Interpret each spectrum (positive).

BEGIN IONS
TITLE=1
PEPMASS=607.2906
124.052 4
133.065 9 C9H9O+
135.080 4
137.059 4
150.067 4
161.060 5 C10H9O2+
163.075 6 C10H11O2+
165.091 11 C10H13O2+
181.086 12 C10H13O3+
192.078 10 C11H12O3+•
193.086 83 C11H13O3+
194.090 10
195.100 5 C11H15O3+
221.117 36 C13H17O3+
222.121 5
230.094 6
245.117 7 C15H17O3+
246.125 16 C15H18O3+•
247.130 4
335.128 6 C21H19O4+
350.152 28 C22H22O4+•
351.156 10
367.154 33 C22H23O5+
368.159 10
381.170 6 C23H25O5+
382.178 87 C23H26O5+•
383.182 27
384.183 5
385.165 13 C22H25O6+
386.169 3
398.173 15 C23H26O6+•
399.180 16 C23H27O6+
400.183 3
413.196 100 C24H29O6+
414.202 58 C24H30O6+•
415.206 13
END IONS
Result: Ion formula probably C35H43O9+. Estimated probability 0.69. tR 6.7 min.

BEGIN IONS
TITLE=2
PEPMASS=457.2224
105.070 8 C8H9+
124.052 9
133.065 15 C9H9O+
135.080 10 C9H11O+
137.060 9 C8H9O2+
150.068 9
151.074 4
152.046 9
161.060 6 C10H9O2+
163.076 14 C10H11O2+
165.091 21 C10H13O2+
178.098 7
189.091 6 C12H13O2+
191.071 5 C11H11O3+
191.107 4
192.078 29 C11H12O3+•
193.086 100 C11H13O3+
194.089 13
203.107 4 C13H15O2+
204.115 38 C13H16O2+•
205.087 8
205.119 7
206.094 9
220.110 7
221.117 40 C13H17O3+
222.121 7
232.109 10 C14H16O3+•
233.082 4
235.099 14
235.133 71 C14H19O3+
236.136 12
248.103 6
249.112 19 C14H17O4+
263.128 40 C15H19O4+
264.133 9
457.223 6 precursor
END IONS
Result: Ion formula probably C26H33O7+. Estimated probability 0.86. tR 6.7 min.

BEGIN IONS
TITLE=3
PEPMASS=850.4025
186.065 4
193.086 100 C11H13O3+
194.089 11
216.076 11
357.170 9 C21H25O5+
358.173 2
379.151 6
387.181 4 C22H27O6+
439.173 5
END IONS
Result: [2M+NH4]+ of C23H28O7; a weak lead is C=CCc1cc(OC)c(OC(C)C(OC(C)=O)c2ccc(O)c(OC)c2)c(OC)c1 or something close to it. This ion alone may not settle the call. Estimated probability 0.50. tR 6.6 min.

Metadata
Source given for the study: food metagenome
MS platform: maXis
Study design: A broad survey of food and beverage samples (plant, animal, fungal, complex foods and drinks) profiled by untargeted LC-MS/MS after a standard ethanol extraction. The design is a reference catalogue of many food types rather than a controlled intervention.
Material: Nutmeg_dried
Setting: solid material, frozen
Food category: food_source_plant
Extract: ethanol-water (19:1)
Method: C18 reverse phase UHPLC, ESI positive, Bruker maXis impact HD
Project: GFOP - Food - Beverage - Data set 1
